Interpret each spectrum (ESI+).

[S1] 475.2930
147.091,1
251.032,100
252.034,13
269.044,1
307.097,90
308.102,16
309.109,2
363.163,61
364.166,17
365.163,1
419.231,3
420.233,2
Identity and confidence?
Tentative composition C26H35N8O+. Another ion of the same compound would help confirm this. Much of the strong signal is not assigned to this ion. RT = 5.6 min

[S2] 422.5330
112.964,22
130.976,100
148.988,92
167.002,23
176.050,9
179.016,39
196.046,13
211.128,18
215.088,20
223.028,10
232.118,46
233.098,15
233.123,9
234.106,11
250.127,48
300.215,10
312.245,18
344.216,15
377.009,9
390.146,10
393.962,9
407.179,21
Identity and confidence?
Likely inorganic or metal-containing ion. This scan alone may not settle the call. RT = 5.0 min

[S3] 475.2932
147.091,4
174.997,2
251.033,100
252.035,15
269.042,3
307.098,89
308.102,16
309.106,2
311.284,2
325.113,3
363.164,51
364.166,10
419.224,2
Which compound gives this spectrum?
Tentative composition C26H35N8O+. Another ion of the same compound would help confirm this. Much of the strong signal is not assigned to this ion. RT = 5.7 min

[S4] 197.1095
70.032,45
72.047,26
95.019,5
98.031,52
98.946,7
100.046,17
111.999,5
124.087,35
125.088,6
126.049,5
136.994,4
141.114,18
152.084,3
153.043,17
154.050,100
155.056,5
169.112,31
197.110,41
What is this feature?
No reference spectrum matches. No formula scored well. RT = 4.7 min

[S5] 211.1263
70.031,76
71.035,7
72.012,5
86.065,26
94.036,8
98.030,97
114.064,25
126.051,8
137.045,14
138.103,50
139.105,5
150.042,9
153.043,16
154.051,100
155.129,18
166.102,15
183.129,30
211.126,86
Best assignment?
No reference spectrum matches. No formula scored well. RT = 5.4 min

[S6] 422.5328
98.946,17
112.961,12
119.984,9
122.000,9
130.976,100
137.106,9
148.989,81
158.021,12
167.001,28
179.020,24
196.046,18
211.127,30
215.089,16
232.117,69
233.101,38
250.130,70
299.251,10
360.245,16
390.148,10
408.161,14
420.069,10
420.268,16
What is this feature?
Likely inorganic or metal-containing ion. This scan alone may not settle the call. RT = 5.1 min

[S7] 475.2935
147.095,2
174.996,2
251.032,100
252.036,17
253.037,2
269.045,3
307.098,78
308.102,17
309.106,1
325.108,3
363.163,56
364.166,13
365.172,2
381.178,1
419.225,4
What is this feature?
Tentative composition C26H35N8O+. Another ion of the same compound would help confirm this. Much of the strong signal is not assigned to this ion. RT = 5.7 min

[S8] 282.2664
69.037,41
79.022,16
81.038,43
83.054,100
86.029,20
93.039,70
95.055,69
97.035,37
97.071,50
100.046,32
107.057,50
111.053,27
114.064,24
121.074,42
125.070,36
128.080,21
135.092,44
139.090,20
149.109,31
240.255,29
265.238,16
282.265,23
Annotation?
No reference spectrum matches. No formula scored well. Precursor loses C2H2O to 240.255. RT = 6.0 min

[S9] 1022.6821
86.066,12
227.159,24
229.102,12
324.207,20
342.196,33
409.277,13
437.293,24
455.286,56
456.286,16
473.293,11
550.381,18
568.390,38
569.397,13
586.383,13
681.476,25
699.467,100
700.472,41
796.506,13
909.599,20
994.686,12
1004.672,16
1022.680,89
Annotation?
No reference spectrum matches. No formula scored well. Precursor loses H2O to 1004.672, CO to 994.686. RT = 6.1 min

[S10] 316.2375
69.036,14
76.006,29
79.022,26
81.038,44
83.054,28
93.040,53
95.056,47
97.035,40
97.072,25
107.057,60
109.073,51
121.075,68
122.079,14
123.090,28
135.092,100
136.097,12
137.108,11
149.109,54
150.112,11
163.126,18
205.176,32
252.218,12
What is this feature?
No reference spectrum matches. No formula scored well. Small ions: 137.108 C8H13N2+, 135.092 C8H11N2+. RT = 4.5 min

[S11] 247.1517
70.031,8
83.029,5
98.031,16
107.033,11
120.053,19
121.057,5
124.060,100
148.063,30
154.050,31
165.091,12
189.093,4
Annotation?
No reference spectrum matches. No formula scored well. RT = 6.1 min

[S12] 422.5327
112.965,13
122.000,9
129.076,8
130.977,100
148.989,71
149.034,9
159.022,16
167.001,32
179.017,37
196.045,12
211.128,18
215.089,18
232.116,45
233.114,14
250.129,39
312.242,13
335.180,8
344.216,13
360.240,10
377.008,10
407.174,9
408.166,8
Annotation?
Likely inorganic or metal-containing ion. This scan alone may not settle the call. RT = 5.0 min

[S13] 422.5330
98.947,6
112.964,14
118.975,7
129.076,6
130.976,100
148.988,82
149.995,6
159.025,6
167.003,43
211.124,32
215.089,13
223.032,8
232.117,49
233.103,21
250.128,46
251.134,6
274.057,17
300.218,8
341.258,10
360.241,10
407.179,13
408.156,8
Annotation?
Likely inorganic or metal-containing ion. This scan alone may not settle the call. RT = 5.0 min

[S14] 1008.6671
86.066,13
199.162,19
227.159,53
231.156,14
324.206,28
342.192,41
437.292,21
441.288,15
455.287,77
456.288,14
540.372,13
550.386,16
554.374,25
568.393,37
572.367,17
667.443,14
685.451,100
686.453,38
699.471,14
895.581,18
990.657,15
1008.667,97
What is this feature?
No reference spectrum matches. No formula scored well. Precursor loses H2O to 990.657. RT = 6.1 min

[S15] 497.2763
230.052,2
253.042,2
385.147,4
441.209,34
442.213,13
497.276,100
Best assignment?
Tentative composition C26H34N8NaO+. This scan alone may not settle the call. RT = 5.7 min

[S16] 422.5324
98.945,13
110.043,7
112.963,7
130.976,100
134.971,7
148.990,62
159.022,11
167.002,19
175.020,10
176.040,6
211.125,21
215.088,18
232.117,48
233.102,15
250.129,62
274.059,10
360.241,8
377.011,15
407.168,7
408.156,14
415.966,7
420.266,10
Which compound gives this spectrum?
Likely inorganic or metal-containing ion. This scan alone may not settle the call. RT = 4.9 min

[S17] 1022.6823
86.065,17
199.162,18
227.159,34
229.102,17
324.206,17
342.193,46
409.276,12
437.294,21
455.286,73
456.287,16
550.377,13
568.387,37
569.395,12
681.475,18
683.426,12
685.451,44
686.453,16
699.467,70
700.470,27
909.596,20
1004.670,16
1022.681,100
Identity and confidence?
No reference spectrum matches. No formula scored well. Precursor loses H2O to 1004.670. RT = 6.2 min

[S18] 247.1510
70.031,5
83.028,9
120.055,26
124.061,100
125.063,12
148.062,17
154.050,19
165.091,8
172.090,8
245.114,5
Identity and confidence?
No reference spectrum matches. No formula scored well. RT = 6.1 min

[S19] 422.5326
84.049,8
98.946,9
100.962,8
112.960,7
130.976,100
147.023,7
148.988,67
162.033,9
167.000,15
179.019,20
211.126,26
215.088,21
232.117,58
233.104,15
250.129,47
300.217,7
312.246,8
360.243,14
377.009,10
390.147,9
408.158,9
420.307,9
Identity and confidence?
Likely inorganic or metal-containing ion. This scan alone may not settle the call. RT = 5.1 min

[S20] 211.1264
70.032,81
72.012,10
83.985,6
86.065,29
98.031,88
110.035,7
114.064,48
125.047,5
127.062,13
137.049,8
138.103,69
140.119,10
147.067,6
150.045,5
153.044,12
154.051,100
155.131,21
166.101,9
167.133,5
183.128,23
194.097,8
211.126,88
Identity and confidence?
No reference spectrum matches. No formula scored well. RT = 4.8 min

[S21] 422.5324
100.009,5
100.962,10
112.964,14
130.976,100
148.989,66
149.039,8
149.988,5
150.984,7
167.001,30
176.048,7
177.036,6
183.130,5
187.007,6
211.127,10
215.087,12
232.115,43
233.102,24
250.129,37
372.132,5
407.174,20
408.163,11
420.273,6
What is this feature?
Likely inorganic or metal-containing ion. This scan alone may not settle the call. RT = 4.9 min

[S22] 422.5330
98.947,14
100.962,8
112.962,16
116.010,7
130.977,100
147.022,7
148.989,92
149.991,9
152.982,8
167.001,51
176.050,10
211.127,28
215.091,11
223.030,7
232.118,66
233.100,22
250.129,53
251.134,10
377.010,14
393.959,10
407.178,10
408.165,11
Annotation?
Likely inorganic or metal-containing ion. This scan alone may not settle the call. RT = 4.9 min

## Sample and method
Sample origin: Bacillus sp.
Acquired on: impact HD
Sample: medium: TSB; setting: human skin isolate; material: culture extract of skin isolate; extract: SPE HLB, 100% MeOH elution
Dataset: Human Skin Microbiome Isolates
Tags: Microorganisms, Human skin, Skin isolates, Skin microbiome
